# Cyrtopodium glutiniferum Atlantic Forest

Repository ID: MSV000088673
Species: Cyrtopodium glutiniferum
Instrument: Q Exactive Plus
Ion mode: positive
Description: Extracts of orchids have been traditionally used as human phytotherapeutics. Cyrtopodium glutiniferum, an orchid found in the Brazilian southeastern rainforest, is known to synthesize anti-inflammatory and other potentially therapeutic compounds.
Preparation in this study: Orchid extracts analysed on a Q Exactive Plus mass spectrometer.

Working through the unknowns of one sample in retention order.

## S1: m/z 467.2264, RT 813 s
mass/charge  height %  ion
107.0500  1  C7H7O+
137.0600  1  C8H9O2+
203.0536  1  C6H12NaO6+
305.1742  1  C16H26NaO4+ loss of C6H10O5
351.2138  2
369.2259  10  C18H34NaO6+ loss of C4H2O3
379.2127  1  C21H31O6+ loss of CH5NaO3
405.2241  2
423.2371  2  C21H36NaO7+ loss of CO2
449.8536  1
467.2267  100  C22H36NaO9+ (precursor)
Result: Likely formula C22H36O9 ([M+Na]+, ion C22H36NaO9+).

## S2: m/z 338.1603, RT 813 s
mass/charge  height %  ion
62.0611  10  C2H8NO+
69.0708  13  C5H9+
81.0344  10  C5H5O+
86.0972  100  C5H12N+
91.0549  20  C7H7+
103.0550  12  C8H7+
117.0705  14  C9H9+
121.0656  9  C8H9O+
132.1024  27  C6H14NO2+
137.0600  12  C8H9O2+
145.0289  18  C9H5O2+ loss of C8H19NO4
145.0655  20  C10H9O+ loss of C7H15NO5
151.0759  18  C9H11O2+ loss of C8H13NO4
161.0603  20  C10H9O2+ loss of C7H15NO4
177.0552  47  C10H9O3+ loss of C7H15NO3
178.0868  12  C10H12NO2+ loss of C7H12O4
201.0318  12
219.0810  11  C16H11O+ loss of CH13NO5
220.0892  10
229.0867  14  C14H13O3+ loss of C3H11NO3
235.0753  11
236.0842  15  C16H12O2+•
246.1500  25  C15H20NO2+ loss of C2H4O4
251.1069  26
264.0790  26
265.0866  12
278.0957  9
279.1027  14
281.0818  15
292.1555  35  C16H22NO4+ loss of CH2O2
293.0813  9
307.0970  33
311.1287  77
320.2598  10
321.1702  14
338.1602  17  C17H24NO6+ (precursor)
Result: Likely formula C17H23NO6 ([M+H]+, ion C17H24NO6+). Likely class: Carboxylic acids and derivatives.

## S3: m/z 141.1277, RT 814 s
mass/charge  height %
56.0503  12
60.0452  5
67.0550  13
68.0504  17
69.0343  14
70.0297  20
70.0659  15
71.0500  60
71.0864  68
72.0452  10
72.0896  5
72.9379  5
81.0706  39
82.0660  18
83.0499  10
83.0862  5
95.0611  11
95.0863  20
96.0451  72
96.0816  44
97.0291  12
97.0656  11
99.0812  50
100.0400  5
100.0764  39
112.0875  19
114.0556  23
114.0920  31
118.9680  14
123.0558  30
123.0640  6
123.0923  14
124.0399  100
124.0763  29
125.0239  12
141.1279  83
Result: Precursor loses C3H6 to 99.0812, C2H6O to 95.0863. Small ions: 112.0875 C5H10N3+, 99.0812 C6H11O+, 97.0656 C6H9O+, 96.0816 C6H10N+, 95.0863 C7H11+, 83.0862 C6H11+, 83.0499 C5H7O+, 82.0660 C5H8N+, 81.0706 C6H9+, 71.0500 C4H7O+, 70.0659 C4H8N+, 69.0343 C4H5O+, 67.0550 C5H7+. Formula: undetermined. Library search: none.

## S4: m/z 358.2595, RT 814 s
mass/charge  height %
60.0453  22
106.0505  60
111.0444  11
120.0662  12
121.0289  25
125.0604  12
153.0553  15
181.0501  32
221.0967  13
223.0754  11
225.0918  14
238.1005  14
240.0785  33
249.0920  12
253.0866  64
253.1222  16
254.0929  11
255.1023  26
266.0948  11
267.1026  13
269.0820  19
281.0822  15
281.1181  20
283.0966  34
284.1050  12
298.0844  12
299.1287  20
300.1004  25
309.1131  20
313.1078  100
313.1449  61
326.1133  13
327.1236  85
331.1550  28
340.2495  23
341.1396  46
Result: Best ion formula, uncertain: C19H36NO5+. Much of the strong signal is not assigned to this ion.

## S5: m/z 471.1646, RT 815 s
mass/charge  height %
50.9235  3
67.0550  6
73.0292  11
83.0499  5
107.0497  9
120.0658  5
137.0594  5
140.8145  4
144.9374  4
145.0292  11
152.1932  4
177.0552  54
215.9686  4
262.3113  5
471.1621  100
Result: Small ions: 120.0658 C4H10NO3+, 107.0497 C7H7O+, 83.0499 C5H7O+, 73.0292 C3H5O2+, 67.0550 C5H7+. Formula: undetermined. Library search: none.

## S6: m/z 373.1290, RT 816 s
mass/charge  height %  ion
60.0453  14
67.0551  6  C5H7+
81.0705  7  C6H9+
93.0710  6  C7H9+
95.0862  10  C7H11+
107.0500  12  C7H7O+
111.0446  20  C6H7O2+
120.0660  6
121.1012  6  C9H13+
139.0395  16  C7H7O3+
167.0343  9  C8H7O4+
167.0707  6  C9H11O3+
209.0965  6  C15H13O+ loss of C5H8O6
222.0675  5
237.0914  17  C16H13O2+ loss of C4H8O5
239.0714  11  C15H11O3+ loss of C5H10O4
251.0714  6  C16H11O3+ loss of C4H10O4
253.0864  7  C16H13O3+ loss of C4H8O4
254.0940  8
255.1007  5
265.0874  12  C17H13O3+ loss of C3H8O4
282.0896  6
283.0967  7
293.2118  9
297.1130  14  C18H17O4+ loss of C2H4O3
299.0927  9  C17H15O5+ loss of C3H6O2
311.0917  9
315.1240  6  C18H19O5+ loss of C2H2O2
325.1097  13  C19H17O5+ loss of CH4O2
330.2188  6
343.1191  100  C19H19O6+ loss of CH2O
344.1222  32
355.1167  6
355.2623  13
356.2834  13
373.1264  22  C20H21O7+ (precursor)
Result: Likely formula C20H20O7 ([M+H]+, ion C20H21O7+).

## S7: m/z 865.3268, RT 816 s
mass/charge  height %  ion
175.0373  23  C8H8NaO3+
189.0531  8  C9H10NaO3+
205.0478  35  C9H10NaO4+
206.0520  3
441.1557  3
442.1622  3
443.1673  2  C31H23O3+
455.1694  25  C23H28NaO8+
456.1714  6
865.3278  100  C43H54NaO17+ (precursor)
Result: Best ion formula, uncertain: C43H54NaO17+.
Candidates for C43H54O17 [M+Na]+, with the chance of each: COc1cc(C(O)C(CO)Oc2c(OC)cc(C(O)C(CO)Oc3c(OC)cc(C4OCC(Cc5cc(OC)c(O)c(OC)c5)C4CO)cc3OC)cc2OC)ccc1O (in silico) (0.14); something else (0.86)

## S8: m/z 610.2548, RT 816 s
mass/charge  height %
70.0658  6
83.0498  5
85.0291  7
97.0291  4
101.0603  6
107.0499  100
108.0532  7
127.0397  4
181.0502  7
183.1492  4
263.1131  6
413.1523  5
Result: Small ions: 107.0499 C7H7O+, 101.0603 C5H9O2+, 85.0291 C4H5O2+, 83.0498 C5H7O+, 70.0658 C4H8N+. Tentative formulas, best first: C33H37N3NaO7+ (93% of fragment height). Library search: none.

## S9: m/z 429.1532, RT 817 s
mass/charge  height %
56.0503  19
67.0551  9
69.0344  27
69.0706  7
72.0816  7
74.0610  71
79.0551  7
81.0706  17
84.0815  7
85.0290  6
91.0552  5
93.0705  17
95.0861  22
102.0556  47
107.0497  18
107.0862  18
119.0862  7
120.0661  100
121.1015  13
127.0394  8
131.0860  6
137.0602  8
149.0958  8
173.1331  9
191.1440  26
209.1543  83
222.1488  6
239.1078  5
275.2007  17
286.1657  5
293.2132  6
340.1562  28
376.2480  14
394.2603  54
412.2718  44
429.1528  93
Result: Small ions: 173.1331 C13H17+, 131.0860 C10H11+, 127.0394 C6H7O3+, 121.1015 C9H13+, 120.0661 C4H10NO3+, 119.0862 C9H11+, 107.0862 C8H11+, 107.0497 C7H7O+, 102.0556 C4H8NO2+, 95.0861 C7H11+, 93.0705 C7H9+, 91.0552 C7H7+, 85.0290 C4H5O2+, 84.0815 C5H10N+, 81.0706 C6H9+, 79.0551 C6H7+, 72.0816 C4H10N+, 69.0706 C5H9+. Formula: undetermined. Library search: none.

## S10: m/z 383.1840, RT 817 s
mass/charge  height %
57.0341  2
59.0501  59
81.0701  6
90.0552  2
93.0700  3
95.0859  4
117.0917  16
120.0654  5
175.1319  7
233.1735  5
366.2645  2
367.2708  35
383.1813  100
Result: Small ions: 117.0917 C6H13O2+, 95.0859 C7H11+, 81.0701 C6H9+. Formula: undetermined. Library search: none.

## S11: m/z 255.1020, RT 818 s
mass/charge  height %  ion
67.0550  1  C5H7+ loss of C11H8O3
81.0707  2  C6H9+ loss of C10H6O3
93.0706  1  C7H9+ loss of C9H6O3
95.0865  1
112.0765  2
121.1022  1
133.0656  1  C9H9O+ loss of C7H6O2
155.0864  1  C12H11+ loss of C4H4O3
157.0652  2  C11H9O+ loss of C5H6O2
167.0856  3  C13H11+ loss of C3H4O3
169.1017  3  C13H13+ loss of C3H2O3
178.0782  5  C14H10+•
179.0860  18  C14H11+ loss of C2H4O3
180.0896  3
181.0649  2  C13H9O+ loss of C3H6O2
182.0732  5  C13H10O+•
195.0812  3  C14H11O+ loss of C2H4O2
197.0968  32  C14H13O+ loss of C2H2O2
198.1000  6
207.0807  17  C15H11O+ loss of CH4O2
208.0837  3
209.0970  2  C15H13O+ loss of CH2O2
225.0915  4  C15H13O2+ loss of CH2O
227.1066  2
238.1823  1
255.1023  100  C16H15O3+ (precursor)
Result: Likely formula C16H14O3 ([M+H]+, ion C16H15O3+).

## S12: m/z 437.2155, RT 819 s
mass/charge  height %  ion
93.0705  1  C7H9+
107.0501  1  C7H7O+
121.0656  4  C8H9O+
128.0327  1
149.0600  1  C9H9O2+
165.0924  1  C10H13O2+
177.0551  4  C10H9O3+
181.0505  3  C9H9O4+
181.0862  11  C10H13O3+
182.0897  1
209.0814  1  C11H13O4+
272.1025  1
283.1188  1  C14H19O6+ loss of C7H15NaO2
315.1945  1  C18H28NaO3+ loss of C3H6O5
333.2047  9  C18H30NaO4+ loss of C3H4O4
351.2166  3  C18H32NaO5+ loss of C3H2O3
363.1467  2
367.2104  1  C18H32NaO6+ loss of C3H2O2
376.2477  4
402.2269  2
420.2362  11
420.2865  1
437.2165  100  C21H34NaO8+ (precursor)
Result: Best ion formula, uncertain: C21H34NaO8+.

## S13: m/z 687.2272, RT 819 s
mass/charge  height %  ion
85.0292  2  C4H5O2+
107.0502  6  C7H7O+
109.0290  3  C6H5O2+
125.0607  4  C7H9O2+
137.0602  59  C8H9O2+
167.0704  3  C9H11O3+
247.0593  11  C11H12NaO5+
269.0641  24  C10H14NaO7+
327.1060  32  C13H20NaO8+
328.1079  3
687.2275  100  C32H40NaO15+ (precursor)
Result: Likely formula C32H40O15 ([M+Na]+, ion C32H40NaO15+).

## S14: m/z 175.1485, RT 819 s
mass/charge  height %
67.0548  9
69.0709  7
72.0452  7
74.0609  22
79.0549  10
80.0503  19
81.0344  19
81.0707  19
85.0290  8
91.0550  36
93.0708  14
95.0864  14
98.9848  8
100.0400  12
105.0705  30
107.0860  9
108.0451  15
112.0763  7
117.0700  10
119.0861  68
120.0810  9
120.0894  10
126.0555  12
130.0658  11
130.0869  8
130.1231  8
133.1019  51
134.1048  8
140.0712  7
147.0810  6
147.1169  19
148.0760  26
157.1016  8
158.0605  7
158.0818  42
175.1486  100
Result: Precursor loses C2H4 to 147.1169, C3H6 to 133.1019, C4H8 to 119.0861, C5H8 to 107.0860. Small ions: 133.1019 C10H13+, 119.0861 C9H11+, 107.0860 C8H11+, 105.0705 C8H9+, 95.0864 C7H11+, 93.0708 C7H9+, 91.0550 C7H7+, 81.0707 C6H9+, 79.0549 C6H7+, 67.0548 C5H7+. Possible markers: 91.0550 (benzyl or tropylium). Formula: undetermined. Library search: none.

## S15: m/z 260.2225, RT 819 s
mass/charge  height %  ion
60.0454  31  C2H6NO+
67.0552  24  C5H7+ loss of C9H23NO3
70.0658  4  C4H8N+ loss of C10H22O3
81.0705  11  C6H9+ loss of C8H21NO3
87.0449  80  C4H7O2+ loss of C10H23NO
88.0402  18  C3H6NO2+ loss of C11H24O
88.0765  13  C4H10NO+ loss of C10H20O2
93.0706  4  C7H9+ loss of C7H21NO3
106.0505  100  C3H8NO3+ loss of C11H22
107.0862  7  C8H11+ loss of C6H19NO3
108.0450  7
109.1019  34  C8H13+ loss of C6H17NO3
110.1049  4
119.0859  7  C9H11+ loss of C5H19NO3
126.0558  6
149.0240  8
173.1174  9  C9H17O3+ loss of C5H13N
200.2015  43  C12H26NO+ loss of C2H4O2
201.2045  8
242.1389  10
260.2230  72  C14H30NO3+ (precursor)
Result: Likely formula C14H29NO3 ([M+H]+, ion C14H30NO3+).

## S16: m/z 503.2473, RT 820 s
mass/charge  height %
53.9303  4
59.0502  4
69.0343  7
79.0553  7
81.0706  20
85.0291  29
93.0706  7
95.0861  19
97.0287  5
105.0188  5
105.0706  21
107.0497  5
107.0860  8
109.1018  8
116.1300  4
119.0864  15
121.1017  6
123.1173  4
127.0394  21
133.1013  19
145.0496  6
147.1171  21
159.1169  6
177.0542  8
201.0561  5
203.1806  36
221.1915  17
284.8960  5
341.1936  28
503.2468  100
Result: Small ions: 127.0394 C6H7O3+, 123.1173 C9H15+, 121.1017 C9H13+, 119.0864 C9H11+, 109.1018 C8H13+, 107.0860 C8H11+, 107.0497 C7H7O+, 105.0706 C8H9+, 105.0188 C3H5O4+, 97.0287 C5H5O2+, 95.0861 C7H11+, 93.0706 C7H9+, 85.0291 C4H5O2+, 81.0706 C6H9+, 69.0343 C4H5O+. Formula: undetermined. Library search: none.
